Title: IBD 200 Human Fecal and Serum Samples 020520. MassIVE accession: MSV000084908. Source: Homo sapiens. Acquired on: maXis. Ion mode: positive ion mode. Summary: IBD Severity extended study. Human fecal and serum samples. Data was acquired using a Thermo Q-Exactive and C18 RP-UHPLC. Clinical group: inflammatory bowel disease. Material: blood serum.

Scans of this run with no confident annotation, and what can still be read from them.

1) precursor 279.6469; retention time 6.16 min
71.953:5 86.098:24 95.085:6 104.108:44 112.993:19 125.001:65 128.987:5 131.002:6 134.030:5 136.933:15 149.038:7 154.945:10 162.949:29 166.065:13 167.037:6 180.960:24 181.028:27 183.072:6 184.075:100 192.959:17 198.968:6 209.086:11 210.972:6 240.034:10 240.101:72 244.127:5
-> Unknown.

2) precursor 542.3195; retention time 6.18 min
86.098:9[C5H12N+] 125.003:6 146.984:21[C2H5NaO4P+] 184.075:100 185.077:7 337.273:12[C19H38NaO3+] 338.276:5 483.249:11[C23H41NaO7P+ (C3H9N lost)] 484.252:5
-> Best ion formula, uncertain: C26H50NNaO7P+. Class: Glycerophospholipids. (p = 0.87)

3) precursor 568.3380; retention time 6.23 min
104.111:6 146.982:9 184.074:100 214.922:6 258.112:8 313.278:12[C19H37O3+] 473.200:11 508.264:8 509.195:5 566.312:7
-> Probably LPC 22:6, C30H50NO7P, as [M+H]+. (p = 0.80)

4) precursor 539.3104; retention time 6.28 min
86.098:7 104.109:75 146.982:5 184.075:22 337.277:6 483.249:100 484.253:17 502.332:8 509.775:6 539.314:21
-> Low-mass fragments fit 104.109 C5H14NO+, 86.098 C5H12N+. Possible markers: 104.109 (choline).

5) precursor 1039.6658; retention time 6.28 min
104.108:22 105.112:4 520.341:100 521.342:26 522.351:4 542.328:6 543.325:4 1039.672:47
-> Best ion formula, uncertain: C52H101N2O14P2+. This scan alone may not settle the call. Some main peaks are unassigned, so the spectrum may be mixed.

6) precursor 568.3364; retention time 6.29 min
86.098:9[C5H12N+] 104.108:51[C5H14NO+] 125.000:4[C2H6O4P+] 146.983:5 184.074:100 185.076:6 507.248:30 508.255:8 568.340:16[precursor]
-> Probably LPC 22:6, C30H50NO7P, as [M+H]+. (p = 0.81)

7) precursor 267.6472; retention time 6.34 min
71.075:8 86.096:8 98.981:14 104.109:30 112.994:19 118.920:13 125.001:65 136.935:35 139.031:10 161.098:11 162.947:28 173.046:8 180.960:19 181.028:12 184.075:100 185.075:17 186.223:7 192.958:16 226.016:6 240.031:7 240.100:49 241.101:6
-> Not annotated.

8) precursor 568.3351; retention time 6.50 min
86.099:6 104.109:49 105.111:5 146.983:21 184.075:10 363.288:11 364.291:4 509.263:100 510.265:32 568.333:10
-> Composition C28H52NNaO7P+; not identified further.

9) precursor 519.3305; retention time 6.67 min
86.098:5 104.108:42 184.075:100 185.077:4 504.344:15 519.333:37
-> Low-mass fragments fit 104.108 C5H14NO+, 86.098 C5H12N+. Possible markers: 104.108 (choline).

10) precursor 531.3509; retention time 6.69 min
69.071:7[C5H9+] 89.061:6[C4H9O2+] 97.103:20[C7H13+] 104.109:15 107.087:22[C8H11+] 125.002:7 125.097:57[C8H13O+] 135.081:9[C9H11O+] 143.109:6[C8H15O2+] 153.093:17[C9H13O2+] 159.136:7 171.104:100[C9H15O3+] 172.105:13 189.113:11[C9H17O4+] 221.153:21 239.166:29[C14H23O3+] 257.175:100[C14H25O4+] 258.180:35 305.177:6 328.070:5 343.246:30 344.249:13 409.263:11 427.272:65[C23H39O7+] 428.277:13 473.269:27 474.265:13 513.339:38 514.344:16
-> Best ion formula, uncertain: C28H51O9+. (p = 0.56).
Chance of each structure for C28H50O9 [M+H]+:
  CC(C)(CO)COC(=O)CCCCCCCC(=O)OCC(C)(C)COC(=O)CCCCCCCC(=O)O (in silico): 0.10
  something else: 0.90

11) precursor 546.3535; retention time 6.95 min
71.087:7[C5H11+] 85.102:6[C6H13+] 86.096:6 91.039:5[C3H7O3+] 146.983:100[C2H5NaO4P+] 203.127:6 271.195:12[C15H27O4+] 319.200:5 341.305:60 342.310:15 427.746:5 429.050:5 441.288:9 487.280:50[C23H45NaO7P+ (C3H9N lost)] 488.283:15 544.332:8 546.357:25[precursor]
-> Probably LPC 18:0, C26H54NO7P, as [M+Na]+. (p = 0.73)

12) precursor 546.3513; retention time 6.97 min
81.072:5[C6H9+] 85.102:7[C6H13+] 86.098:14[C5H12N+] 125.099:4 139.119:5 146.983:100[C2H5NaO4P+] 163.013:6 171.101:7[C7H16NaO3+] 235.168:4[C13H24NaO2+] 258.183:4 309.172:6 341.220:5 341.307:85[C21H41O3+] 342.308:23 487.281:51[C23H45NaO7P+ (C3H9N lost)] 488.279:7[C22H44NNaO7P+ (C4H10 lost)] 489.276:5 546.356:15[precursor]
-> Probably LPC 18:0, C26H54NO7P, as [M+Na]+. (p = 0.74)

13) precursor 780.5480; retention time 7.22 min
86.098:11[C5H12N+] 146.983:49[C2H5NaO4P+] 184.075:100 478.334:4 575.503:11 576.523:5 577.522:6 597.486:25 598.488:11 599.500:14 721.478:25[C39H71NaO8P+ (C3H9N lost)] 722.480:11 723.492:17 724.495:7 780.550:35[precursor]
-> Best ion formula, uncertain: C42H80NNaO8P+. Class: Glycerophospholipids. (p = 0.62)

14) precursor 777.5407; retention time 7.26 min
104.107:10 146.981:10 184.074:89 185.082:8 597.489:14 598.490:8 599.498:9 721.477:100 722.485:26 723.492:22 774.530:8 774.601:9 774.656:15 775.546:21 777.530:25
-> Mass differences fit C6H12O6 to 597.489. Low-mass fragments fit 104.107 C5H14NO+.

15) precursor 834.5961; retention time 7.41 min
80.948:5 86.099:5 104.112:4 146.983:15 184.074:100 478.332:13[C24H49NO6P+] 502.334:13[C26H49NO6P+] 504.350:9[C26H51NO6P+] 575.502:13 576.250:7 576.509:5 577.258:9 577.521:16 578.274:8 578.521:5[C36H68NO4+] 579.282:8 639.403:5[C35H60O8P+] 649.518:19[C36H74O7P+] 650.531:9 651.530:13 652.588:5 653.596:7[C44H77O3+] 723.490:4 773.514:28 774.513:6 775.518:17 776.528:6[C44H75NO8P+ (C4H10 lost)] 776.587:16 777.600:6 780.549:14 781.553:9 797.507:5 831.562:11 832.490:13 832.581:37 834.595:36
-> C48H85NO8P+; most likely C48H84NO8P as [M+H]+. No structure assigned. Class: Glycerophospholipids. (p = 0.82)
